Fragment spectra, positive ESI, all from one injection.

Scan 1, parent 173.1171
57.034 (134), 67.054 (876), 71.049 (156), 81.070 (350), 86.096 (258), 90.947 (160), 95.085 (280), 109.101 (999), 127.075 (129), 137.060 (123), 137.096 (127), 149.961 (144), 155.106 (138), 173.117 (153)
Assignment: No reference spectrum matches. No formula scored well. Neutral losses: H2O to 155.106, 2 H2O to 137.096, C2H6O to 127.075, CH2O2 + H2O to 109.101. Small ions: 155.106 C9H15O2+, 127.075 C7H11O2+, 109.101 C8H13+, 95.085 C7H11+, 81.070 C6H9+, 71.049 C4H7O+, 67.054 C5H7+, 57.034 C3H5O+. Observed at 92 s.

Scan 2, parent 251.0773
57.034 (21), 95.085 (28), 136.061 (170), 137.045 (999, C5H5N4O+ (C5H6O3 lost)), 137.066 (151)
Assignment: Likely formula C10H10N4O4 ([M+H]+, ion C10H11N4O4+). This scan alone may not settle the call. Observed at 88 s.
Ranked candidates for C10H10N4O4 [M+H]+: O=c1[nH]cnc2c1ncn2C1OC(CO)=CC1O (0.08); O=c1[nH]cnc2c1ncn2C1C=C(O)C(CO)O1 (in silico) (0.04); not listed (0.88)

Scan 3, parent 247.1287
55.054 (42, C4H7+ (C6H12N2O5 lost)), 70.065 (174, C4H8N+ (C6H11NO5 lost)), 72.081 (999, C4H10N+ valine immonium), 73.028 (34), 84.044 (600, C4H6NO+ (C6H13NO4 lost)), 98.984 (21), 118.086 (784, C5H12NO2+ (C5H7NO3 lost)), 130.050 (140, C5H8NO3+ (C5H11NO2 lost)), 156.101 (42, C8H14NO2+ (C2H5NO3 lost)), 184.096 (189, C9H14NO3+ (CH5NO2 lost)), 223.969 (44), 229.119 (23), 230.102 (136, C10H16NO5+ (NH3 lost)), 247.129 (265, C10H19N2O5+ precursor)
Assignment: Likely gamma-glutamylvaline, CC(C)C(NC(=O)CCC(N)C(=O)O)C(=O)O (C10H18N2O5, [M+H]+). Observed at 86 s.
Ranked candidates for C10H18N2O5 [M+H]+: gamma-glutamylvaline, CC(C)C(NC(=O)CCC(N)C(=O)O)C(=O)O (0.70); 2-amino-5-[[(1S)-1-carboxybutyl]amino]-5-oxopentanoic acid, CCCC(NC(=O)CCC(N)C(=O)O)C(=O)O (0.04); not listed (0.26)

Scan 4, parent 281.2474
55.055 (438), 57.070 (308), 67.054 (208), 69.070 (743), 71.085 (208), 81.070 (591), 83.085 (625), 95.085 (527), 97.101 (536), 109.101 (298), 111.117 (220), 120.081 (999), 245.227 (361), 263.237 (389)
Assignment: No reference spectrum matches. No formula scored well. Neutral losses: H2O to 263.237, 2 H2O to 245.227. Small ions: 111.117 C8H15+, 109.101 C8H13+, 97.101 C7H13+, 95.085 C7H11+, 83.085 C6H11+, 81.070 C6H9+, 71.085 C5H11+, 69.070 C5H9+, 67.054 C5H7+, 57.070 C4H9+, 55.055 C4H7+. Observed at 91 s.

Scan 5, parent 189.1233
55.054 (55, C4H7+ (C4H10N2O3 lost)), 83.085 (52, C6H11+ (C2H6N2O3 lost)), 86.096 (999, C5H12N+ (C3H5NO3 lost)), 114.971 (103), 118.065 (73, C8H8N+ (H9NO3 lost)), 119.068 (177), 125.096 (60), 132.102 (551, C6H14NO2+ (C2H3NO lost)), 137.987 (107), 143.118 (411, C7H15N2O+ (CH2O2 lost)), 145.084 (111), 146.060 (75), 147.063 (445), 165.981 (210)
Assignment: [M+H]+ of C8H16N2O3; a weak lead is Gly-Ile, CCC(C)C(NC(=O)CN)C(=O)O or something close to it. Observed at 120 s.
Ranked candidates for C8H16N2O3 [M+H]+: Gly-Leu, CC(C)CC(NC(=O)CN)C(=O)O (0.30); Gly-Ile, CCC(C)C(NC(=O)CN)C(=O)O (0.11); not listed (0.59)

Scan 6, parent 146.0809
71.049 (702, C4H7O+ (C2H5NO2 lost)), 72.081 (330, C4H10N+ (C2H2O3 lost)), 76.039 (999, C2H6NO2+ (C4H6O lost)), 86.096 (65), 91.054 (80), 100.021 (43), 100.076 (83, C5H10NO+ (CH2O2 lost)), 112.112 (71), 118.065 (340), 118.967 (72), 119.975 (51), 129.070 (97), 129.138 (45), 146.081 (62, C6H12NO3+ precursor)
Assignment: [M+H]+ of C6H11NO3; best candidate, uncertain: N-Isobutyrylglycine, CC(C)C(=O)NCC(=O)O. Observed at 112 s.
Ranked candidates for C6H11NO3 [M+H]+: N-Isobutyrylglycine, CC(C)C(=O)NCC(=O)O (0.65); N-butyrylglycine, CCCC(=O)NCC(=O)O (0.07); not listed (0.28)

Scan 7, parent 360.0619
69.033 (96, C4H5O+), 85.028 (999, C4H5O2+), 86.096 (334, C5H12N+), 88.022 (69, C3H6NS+), 97.028 (189, C5H5O2+), 109.028 (79, C6H5O2+), 127.039 (222, C6H7O3+), 132.102 (400, C6H14NO2+), 145.049 (615, C6H9O4+), 163.060 (298, C6H11O5+ (C5H8KN3OS lost)), 231.020 (61, C6H12KN2O3S+ (C5H7NO3 lost)), 262.130 (185), 325.112 (324), 360.062 (948, C11H19KN3O6S+ precursor)
Assignment: [M+K]+ of C11H19N3O6S; a weak lead is COC(=O)CNC(=O)C(CS)NC(=O)CCC(N)C(=O)O or something close to it. Another ion of the same compound would help confirm this. Observed at 75 s.

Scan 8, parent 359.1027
72.044 (117, C3H6NO+), 77.896 (39), 88.021 (178, C3H6NS+), 99.055 (85, C4H7N2O+), 130.086 (54, C6H12NO2+), 132.048 (184, C5H10NOS+), 142.086 (93, C7H12NO2+), 159.058 (65, C6H11N2OS+), 175.053 (39), 184.096 (52, C9H14NO3+ (C2H10NO4PS lost)), 243.115 (71), 254.007 (38), 261.126 (999, C11H21N2O3S+ (H3PO4 lost)), 359.101 (250, C11H24N2O7PS+ precursor)
Assignment: Likely Phosphopantetheine, CC(C)(COP(=O)(O)O)C(O)C(=O)NCCC(=O)NCCS (C11H23N2O7PS, [M+H]+). Observed at 112 s.
Ranked candidates for C11H23N2O7PS [M+H]+: Phosphopantetheine, CC(C)(COP(=O)(O)O)C(O)C(=O)NCCC(=O)NCCS (0.79); not listed (0.21)

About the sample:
Organism or sample type: Mus musculus
Instrument: Q Exactive
Study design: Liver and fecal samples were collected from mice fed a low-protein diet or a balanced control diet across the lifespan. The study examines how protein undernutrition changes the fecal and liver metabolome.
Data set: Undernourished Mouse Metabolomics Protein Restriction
